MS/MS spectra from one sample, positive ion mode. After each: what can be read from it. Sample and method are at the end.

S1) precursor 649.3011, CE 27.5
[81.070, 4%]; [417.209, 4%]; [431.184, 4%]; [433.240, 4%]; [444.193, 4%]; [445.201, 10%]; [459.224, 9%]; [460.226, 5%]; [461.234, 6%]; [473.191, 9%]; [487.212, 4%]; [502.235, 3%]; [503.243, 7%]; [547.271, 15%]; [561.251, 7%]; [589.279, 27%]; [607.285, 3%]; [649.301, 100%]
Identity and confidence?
Neutral losses: C6H10O4 to 503.243. Small ions: 81.070 C6H9+. No formula scored well. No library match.

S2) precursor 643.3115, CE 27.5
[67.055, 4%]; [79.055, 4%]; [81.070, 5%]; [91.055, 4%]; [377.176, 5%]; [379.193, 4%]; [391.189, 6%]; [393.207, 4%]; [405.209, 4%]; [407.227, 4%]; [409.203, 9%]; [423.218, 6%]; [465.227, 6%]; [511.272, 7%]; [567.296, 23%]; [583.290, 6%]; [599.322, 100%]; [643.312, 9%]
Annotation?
Tentative composition C36H43N4O7+.

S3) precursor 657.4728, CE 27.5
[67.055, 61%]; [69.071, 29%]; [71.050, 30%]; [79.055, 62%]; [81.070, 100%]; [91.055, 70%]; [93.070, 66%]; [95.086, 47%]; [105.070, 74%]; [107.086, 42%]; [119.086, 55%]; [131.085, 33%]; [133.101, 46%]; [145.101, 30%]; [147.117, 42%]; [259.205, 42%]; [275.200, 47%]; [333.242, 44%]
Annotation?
Small ions: 147.117 C11H15+, 145.101 C11H13+, 133.101 C10H13+, 131.085 C10H11+, 119.086 C9H11+, 107.086 C8H11+, 105.070 C8H9+, 95.086 C7H11+, 93.070 C7H9+, 91.055 C7H7+, 81.070 C6H9+, 79.055 C6H7+. Formula candidates: C40H65O7+ 0.27. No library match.

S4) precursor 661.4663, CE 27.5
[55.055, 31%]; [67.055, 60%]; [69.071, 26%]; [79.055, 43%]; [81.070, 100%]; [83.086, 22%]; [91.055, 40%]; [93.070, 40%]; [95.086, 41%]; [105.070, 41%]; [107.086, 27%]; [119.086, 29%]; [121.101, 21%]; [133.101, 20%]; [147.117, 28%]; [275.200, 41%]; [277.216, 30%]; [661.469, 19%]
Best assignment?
Small ions: 147.117 C11H15+, 133.101 C10H13+, 121.101 C9H13+, 119.086 C9H11+, 107.086 C8H11+, 105.070 C8H9+, 95.086 C7H11+, 93.070 C7H9+, 91.055 C7H7+, 83.086 C6H11+, 81.070 C6H9+, 79.055 C6H7+. No formula scored well. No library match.

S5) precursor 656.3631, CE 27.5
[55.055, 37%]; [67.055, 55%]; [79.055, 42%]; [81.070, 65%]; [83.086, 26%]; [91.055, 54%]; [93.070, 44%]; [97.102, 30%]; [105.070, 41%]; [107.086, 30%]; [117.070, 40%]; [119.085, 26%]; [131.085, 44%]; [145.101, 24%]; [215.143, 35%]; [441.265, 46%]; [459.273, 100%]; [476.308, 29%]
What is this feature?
Likely formula C33H50O12 ([M+NH4]+, ion C33H54NO12+). (p = 0.78).
Fragment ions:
459.273: C27H39O6+
215.143: C15H19O+
145.101: C11H13+
131.085: C10H11+
119.085: C9H11+
117.070: C9H9+
107.086: C8H11+
105.070: C8H9+
97.102: C7H13+
93.070: C7H9+
91.055: C7H7+
83.086: C6H11+
81.070: C6H9+
79.055: C6H7+
67.055: C5H7+
55.055: C4H7+

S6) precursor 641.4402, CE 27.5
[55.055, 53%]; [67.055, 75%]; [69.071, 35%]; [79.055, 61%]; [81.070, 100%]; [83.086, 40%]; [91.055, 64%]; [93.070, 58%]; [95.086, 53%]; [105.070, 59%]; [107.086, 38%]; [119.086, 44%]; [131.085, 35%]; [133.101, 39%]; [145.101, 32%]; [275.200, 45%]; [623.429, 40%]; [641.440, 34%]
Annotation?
Small ions: 145.101 C11H13+, 133.101 C10H13+, 131.085 C10H11+, 119.086 C9H11+, 107.086 C8H11+, 105.070 C8H9+, 95.086 C7H11+, 93.070 C7H9+, 91.055 C7H7+, 83.086 C6H11+, 81.070 C6H9+, 79.055 C6H7+. No formula scored well. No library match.

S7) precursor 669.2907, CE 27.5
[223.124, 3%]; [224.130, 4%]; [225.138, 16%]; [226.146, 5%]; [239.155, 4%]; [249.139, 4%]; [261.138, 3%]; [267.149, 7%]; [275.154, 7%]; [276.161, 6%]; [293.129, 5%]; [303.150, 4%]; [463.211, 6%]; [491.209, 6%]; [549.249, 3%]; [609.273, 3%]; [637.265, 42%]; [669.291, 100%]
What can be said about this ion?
Neutral losses: CH4O to 637.265. No formula scored well. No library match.

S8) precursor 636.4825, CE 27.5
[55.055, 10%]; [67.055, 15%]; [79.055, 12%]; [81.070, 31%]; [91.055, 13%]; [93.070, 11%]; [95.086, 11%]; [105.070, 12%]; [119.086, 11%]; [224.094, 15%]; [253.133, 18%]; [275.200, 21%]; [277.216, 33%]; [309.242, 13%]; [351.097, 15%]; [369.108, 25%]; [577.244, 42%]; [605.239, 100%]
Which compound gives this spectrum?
Tentative composition C37H66NO7+.

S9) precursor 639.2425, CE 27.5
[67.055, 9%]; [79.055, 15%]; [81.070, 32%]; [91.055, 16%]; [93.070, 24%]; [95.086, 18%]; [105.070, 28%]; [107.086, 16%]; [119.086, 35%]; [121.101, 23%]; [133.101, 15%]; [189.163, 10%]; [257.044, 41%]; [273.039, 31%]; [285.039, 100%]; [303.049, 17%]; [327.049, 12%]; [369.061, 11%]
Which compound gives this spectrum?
Tentative composition C34H39O12+. (p = 0.52).
Fragment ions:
369.061: C19H13O8+
285.039: C15H9O6+
273.039: C14H9O6+
257.044: C14H9O5+
189.163: C14H21+
133.101: C10H13+
121.101: C9H13+
119.086: C9H11+
107.086: C8H11+
105.070: C8H9+
95.086: C7H11+
93.070: C7H9+
91.055: C7H7+
81.070: C6H9+
79.055: C6H7+
67.055: C5H7+

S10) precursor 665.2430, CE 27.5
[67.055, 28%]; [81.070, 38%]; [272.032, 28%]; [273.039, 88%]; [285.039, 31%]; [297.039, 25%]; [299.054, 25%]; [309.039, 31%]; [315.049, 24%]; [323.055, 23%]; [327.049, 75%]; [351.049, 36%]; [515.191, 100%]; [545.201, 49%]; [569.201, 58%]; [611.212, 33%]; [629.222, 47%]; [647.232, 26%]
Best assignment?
Tentative composition C32H41O15+. (p = 0.82).
Fragment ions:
647.232: C32H39O14+ (loss of H2O)
629.222: C32H37O13+ (loss of 2 H2O)
611.212: C32H35O12+ (loss of 3 H2O)
569.201: C30H33O11+ (loss of C2H8O4)
545.201: C28H33O11+
515.191: C27H31O10+
327.049: C17H11O7+
323.055: C18H11O6+
309.039: C17H9O6+
297.039: C16H9O6+
285.039: C15H9O6+
273.039: C14H9O6+
272.032: C14H8O6+•
81.070: C6H9+
67.055: C5H7+

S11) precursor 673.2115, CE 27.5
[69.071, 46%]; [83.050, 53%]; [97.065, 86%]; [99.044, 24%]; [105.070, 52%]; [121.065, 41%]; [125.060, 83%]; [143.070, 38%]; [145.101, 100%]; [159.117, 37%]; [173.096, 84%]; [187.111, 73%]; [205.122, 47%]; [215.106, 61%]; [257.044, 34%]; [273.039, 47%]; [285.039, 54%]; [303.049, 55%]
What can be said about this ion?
Likely formula C33H36O15 ([M+H]+, ion C33H37O15+). (p = 0.78).
Fragment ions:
285.039: C15H9O6+
273.039: C14H9O6+
257.044: C14H9O5+
215.106: C14H15O2+
205.122: C13H17O2+
187.111: C13H15O+
173.096: C12H13O+
159.117: C12H15+
145.101: C11H13+
143.070: C7H11O3+
125.060: C7H9O2+
121.065: C8H9O+
105.070: C8H9+
99.044: C5H7O2+
97.065: C6H9O+
83.050: C5H7O+
69.071: C5H9+

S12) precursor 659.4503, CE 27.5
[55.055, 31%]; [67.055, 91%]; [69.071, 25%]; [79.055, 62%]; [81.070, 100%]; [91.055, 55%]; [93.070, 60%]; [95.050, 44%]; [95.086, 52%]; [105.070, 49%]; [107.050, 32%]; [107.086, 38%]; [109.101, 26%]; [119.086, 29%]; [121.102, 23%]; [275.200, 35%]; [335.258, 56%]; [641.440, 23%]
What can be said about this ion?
Likely formula C39H62O8 ([M+H]+, ion C39H63O8+). (p = 0.76).
Fragment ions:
641.440: C39H61O7+ (loss of H2O)
335.258: C21H35O3+
275.200: C18H27O2+
121.102: C9H13+
119.086: C9H11+
109.101: C8H13+
107.086: C8H11+
107.050: C7H7O+
105.070: C8H9+
95.086: C7H11+
95.050: C6H7O+
93.070: C7H9+
91.055: C7H7+
81.070: C6H9+
79.055: C6H7+
69.071: C5H9+
67.055: C5H7+
55.055: C4H7+

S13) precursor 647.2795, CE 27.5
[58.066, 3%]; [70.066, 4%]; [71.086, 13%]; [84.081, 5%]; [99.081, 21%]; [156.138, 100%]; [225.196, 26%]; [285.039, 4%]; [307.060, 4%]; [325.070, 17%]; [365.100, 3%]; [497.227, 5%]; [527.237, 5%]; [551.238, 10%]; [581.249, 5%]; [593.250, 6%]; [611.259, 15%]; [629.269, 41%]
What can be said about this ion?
Neutral losses: 2 H2O to 611.259. Small ions: 156.138 C9H18NO+, 99.081 C6H11O+, 84.081 C5H10N+. No formula scored well. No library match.

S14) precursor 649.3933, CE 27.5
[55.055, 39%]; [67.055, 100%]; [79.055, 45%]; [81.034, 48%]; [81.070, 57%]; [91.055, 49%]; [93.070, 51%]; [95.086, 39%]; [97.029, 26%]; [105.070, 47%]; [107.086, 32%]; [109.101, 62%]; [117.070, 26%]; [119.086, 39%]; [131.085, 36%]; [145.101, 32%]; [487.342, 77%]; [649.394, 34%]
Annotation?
Neutral losses: C6H10O5 to 487.342. Small ions: 131.085 C10H11+, 119.086 C9H11+, 117.070 C9H9+, 109.101 C8H13+, 107.086 C8H11+, 105.070 C8H9+, 97.029 C5H5O2+, 95.086 C7H11+, 93.070 C7H9+, 91.055 C7H7+, 81.070 C6H9+, 81.034 C5H5O+, 79.055 C6H7+. No formula scored well. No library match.

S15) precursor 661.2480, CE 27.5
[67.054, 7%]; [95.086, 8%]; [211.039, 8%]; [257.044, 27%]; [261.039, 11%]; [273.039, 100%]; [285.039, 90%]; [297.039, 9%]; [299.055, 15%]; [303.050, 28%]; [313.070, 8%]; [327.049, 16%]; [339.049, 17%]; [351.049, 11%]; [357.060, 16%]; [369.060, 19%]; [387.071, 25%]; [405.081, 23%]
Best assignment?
Likely formula C33H40O14 ([M+H]+, ion C33H41O14+). (p = 0.86).
Fragment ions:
405.081: C19H17O10+
387.071: C19H15O9+
369.060: C19H13O8+
357.060: C18H13O8+
339.049: C18H11O7+
327.049: C17H11O7+
303.050: C15H11O7+
299.055: C16H11O6+
297.039: C16H9O6+
285.039: C15H9O6+
273.039: C14H9O6+
257.044: C14H9O5+
211.039: C13H7O3+
95.086: C7H11+
67.054: C5H7+

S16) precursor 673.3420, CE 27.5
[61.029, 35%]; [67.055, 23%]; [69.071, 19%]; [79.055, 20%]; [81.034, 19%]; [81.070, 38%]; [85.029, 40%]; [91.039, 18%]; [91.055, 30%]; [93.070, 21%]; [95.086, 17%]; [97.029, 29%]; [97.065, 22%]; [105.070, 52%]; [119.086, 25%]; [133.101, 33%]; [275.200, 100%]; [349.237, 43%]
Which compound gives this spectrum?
Tentative composition C33H53O14+. (p = 0.81).
Fragment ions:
349.237: C21H33O4+
275.200: C18H27O2+
133.101: C10H13+
119.086: C9H11+
105.070: C8H9+
97.065: C6H9O+
97.029: C5H5O2+
95.086: C7H11+
93.070: C7H9+
91.055: C7H7+
91.039: C3H7O3+
85.029: C4H5O2+
81.070: C6H9+
81.034: C5H5O+
79.055: C6H7+
69.071: C5H9+
67.055: C5H7+
61.029: C2H5O2+

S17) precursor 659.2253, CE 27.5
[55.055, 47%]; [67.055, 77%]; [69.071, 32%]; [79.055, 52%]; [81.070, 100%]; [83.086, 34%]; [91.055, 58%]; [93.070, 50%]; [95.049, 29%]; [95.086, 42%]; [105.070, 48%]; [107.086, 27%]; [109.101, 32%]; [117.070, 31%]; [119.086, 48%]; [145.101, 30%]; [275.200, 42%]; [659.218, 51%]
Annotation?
Small ions: 145.101 C11H13+, 119.086 C9H11+, 117.070 C9H9+, 109.101 C8H13+, 107.086 C8H11+, 105.070 C8H9+, 95.086 C7H11+, 95.049 C6H7O+, 93.070 C7H9+, 91.055 C7H7+, 83.086 C6H11+, 81.070 C6H9+, 79.055 C6H7+. No formula scored well. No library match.

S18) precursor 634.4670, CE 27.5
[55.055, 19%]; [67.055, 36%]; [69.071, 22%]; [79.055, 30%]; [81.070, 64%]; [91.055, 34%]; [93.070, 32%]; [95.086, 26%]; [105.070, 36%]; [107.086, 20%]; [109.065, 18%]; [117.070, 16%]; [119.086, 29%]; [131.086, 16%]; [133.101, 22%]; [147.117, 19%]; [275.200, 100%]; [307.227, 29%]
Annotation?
Tentative composition C37H64NO7+. (p = 0.60).
Fragment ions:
307.227: C19H31O3+
275.200: C18H27O2+
147.117: C11H15+
133.101: C10H13+
131.086: C10H11+
119.086: C9H11+
117.070: C9H9+
109.065: C7H9O+
107.086: C8H11+
105.070: C8H9+
95.086: C7H11+
93.070: C7H9+
91.055: C7H7+
81.070: C6H9+
79.055: C6H7+
69.071: C5H9+
67.055: C5H7+
55.055: C4H7+

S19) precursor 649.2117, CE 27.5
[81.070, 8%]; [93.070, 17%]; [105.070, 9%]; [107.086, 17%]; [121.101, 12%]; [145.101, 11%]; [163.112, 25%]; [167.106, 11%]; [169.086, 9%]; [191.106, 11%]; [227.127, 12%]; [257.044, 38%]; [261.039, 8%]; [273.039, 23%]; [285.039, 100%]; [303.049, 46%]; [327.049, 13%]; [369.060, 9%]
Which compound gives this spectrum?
Tentative composition C31H37O15+. (p = 0.68).
Fragment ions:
369.060: C19H13O8+
303.049: C15H11O7+
285.039: C15H9O6+
273.039: C14H9O6+
261.039: C13H9O6+
257.044: C14H9O5+
227.127: C12H19O4+
191.106: C12H15O2+
169.086: C9H13O3+
167.106: C10H15O2+
163.112: C11H15O+
145.101: C11H13+
121.101: C9H13+
107.086: C8H11+
105.070: C8H9+
93.070: C7H9+
81.070: C6H9+

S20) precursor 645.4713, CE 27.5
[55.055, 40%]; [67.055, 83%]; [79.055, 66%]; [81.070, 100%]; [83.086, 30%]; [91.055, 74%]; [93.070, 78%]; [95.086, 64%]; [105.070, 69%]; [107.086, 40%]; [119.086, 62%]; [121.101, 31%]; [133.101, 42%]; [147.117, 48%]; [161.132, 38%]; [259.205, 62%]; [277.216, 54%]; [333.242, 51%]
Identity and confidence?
Likely formula C39H64O7 ([M+H]+, ion C39H65O7+). (p = 0.78).
Fragment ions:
333.242: C21H33O3+
277.216: C18H29O2+
259.205: C18H27O+
161.132: C12H17+
147.117: C11H15+
133.101: C10H13+
121.101: C9H13+
119.086: C9H11+
107.086: C8H11+
105.070: C8H9+
95.086: C7H11+
93.070: C7H9+
91.055: C7H7+
83.086: C6H11+
81.070: C6H9+
79.055: C6H7+
67.055: C5H7+
55.055: C4H7+

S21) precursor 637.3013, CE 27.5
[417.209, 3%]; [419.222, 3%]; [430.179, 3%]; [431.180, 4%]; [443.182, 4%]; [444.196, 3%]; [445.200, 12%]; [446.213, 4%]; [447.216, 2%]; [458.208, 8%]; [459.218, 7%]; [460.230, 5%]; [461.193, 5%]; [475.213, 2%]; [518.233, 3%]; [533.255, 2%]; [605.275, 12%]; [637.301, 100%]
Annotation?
Likely formula C37H40N4O6 ([M+H]+, ion C37H41N4O6+). Likely class: Tetrapyrroles and derivatives. (p = 0.90).
Fragment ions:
637.301: C37H41N4O6+ (precursor)
605.275: C36H37N4O5+ (loss of CH4O)
533.255: C33H33N4O3+
518.233: C34H32NO4+
458.208: C27H28N3O4+
447.216: C28H31O5+
446.213: C31H28NO2+
445.200: C26H27N3O4+•
444.196: C31H26NO2+
431.180: C34H23+
419.222: C27H31O4+
417.209: C28H25N4+
Ranked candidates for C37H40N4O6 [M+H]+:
C=CC1=C(C)C2=CC3=NC(=C(CC(=O)OC)C4=NC(=CC5=NC(=CC1=N2)C(C)=C5CC)C(C)=C4C(=O)OC)C(CCC(=O)OC)C3C, p=17%
C=Cc1c2[nH]c(c1C)C=C1NC(=C3c4[nH]c(c(C)c4C(=O)C3C(=O)OC)C=c3[nH]c(c(C=O)c3CC)=C2)C(CCC(=O)OCC)C1C, p=9%
none of these, p=74%

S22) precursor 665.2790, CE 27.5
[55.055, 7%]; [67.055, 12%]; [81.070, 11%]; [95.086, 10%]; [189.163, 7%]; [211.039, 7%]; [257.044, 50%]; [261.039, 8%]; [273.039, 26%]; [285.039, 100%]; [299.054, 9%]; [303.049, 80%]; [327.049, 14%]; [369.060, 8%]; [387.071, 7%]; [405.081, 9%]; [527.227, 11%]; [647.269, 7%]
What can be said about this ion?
Tentative composition C33H45O14+. (p = 0.82).
Fragment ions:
647.269: C33H43O13+ (loss of H2O)
527.227: C29H35O9+
405.081: C19H17O10+
387.071: C19H15O9+
303.049: C15H11O7+
285.039: C15H9O6+
273.039: C14H9O6+
261.039: C13H9O6+
257.044: C14H9O5+
211.039: C13H7O3+
189.163: C14H21+
95.086: C7H11+
81.070: C6H9+
67.055: C5H7+
55.055: C4H7+

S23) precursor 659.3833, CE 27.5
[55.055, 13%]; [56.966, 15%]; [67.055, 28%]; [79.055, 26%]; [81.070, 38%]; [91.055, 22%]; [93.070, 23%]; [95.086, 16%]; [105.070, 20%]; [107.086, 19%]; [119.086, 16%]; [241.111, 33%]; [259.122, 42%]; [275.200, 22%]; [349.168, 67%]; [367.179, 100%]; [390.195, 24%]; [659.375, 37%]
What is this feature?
Small ions: 119.086 C9H11+, 107.086 C8H11+, 105.070 C8H9+, 95.086 C7H11+, 93.070 C7H9+, 91.055 C7H7+, 81.070 C6H9+, 79.055 C6H7+. No formula scored well. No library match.

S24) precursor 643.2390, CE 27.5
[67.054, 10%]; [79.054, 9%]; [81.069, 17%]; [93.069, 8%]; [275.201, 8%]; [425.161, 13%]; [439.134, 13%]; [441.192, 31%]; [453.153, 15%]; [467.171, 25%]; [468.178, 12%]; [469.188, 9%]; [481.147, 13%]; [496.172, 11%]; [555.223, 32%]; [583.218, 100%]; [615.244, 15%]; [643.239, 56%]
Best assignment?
Tentative composition C34H35N4O9+. (p = 0.81).
Fragment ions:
643.239: C34H35N4O9+ (precursor)
583.218: C32H31N4O7+ (loss of C2H4O2)
555.223: C31H31N4O6+ (loss of C3H4O3)
496.172: C25H26N3O8+
481.147: C24H23N3O8+•
469.188: C27H25N4O4+
468.178: C24H26N3O7+
453.153: C23H23N3O7+•
439.134: C31H19O3+
275.201: C18H27O2+
93.069: C7H9+
81.069: C6H9+
79.054: C6H7+
67.054: C5H7+

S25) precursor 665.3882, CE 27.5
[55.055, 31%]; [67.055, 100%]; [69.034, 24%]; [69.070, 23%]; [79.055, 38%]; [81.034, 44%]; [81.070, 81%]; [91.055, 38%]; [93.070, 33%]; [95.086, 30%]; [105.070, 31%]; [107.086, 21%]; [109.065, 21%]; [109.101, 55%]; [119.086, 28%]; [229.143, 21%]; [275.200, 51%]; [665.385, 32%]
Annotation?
Tentative composition C36H57O11+. (p = 0.81).
Fragment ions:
665.385: C36H57O11+ (precursor)
275.200: C18H27O2+
229.143: C12H21O4+
119.086: C9H11+
109.101: C8H13+
109.065: C7H9O+
107.086: C8H11+
105.070: C8H9+
95.086: C7H11+
93.070: C7H9+
91.055: C7H7+
81.070: C6H9+
81.034: C5H5O+
79.055: C6H7+
69.070: C5H9+
69.034: C4H5O+
67.055: C5H7+
55.055: C4H7+

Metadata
Organism listed for the study: Bombax ceiba
Mass spectrometer: Q Exactive
Data set: Reference metabolome of Bombax ceiba, several tissues, redundant spectra removed
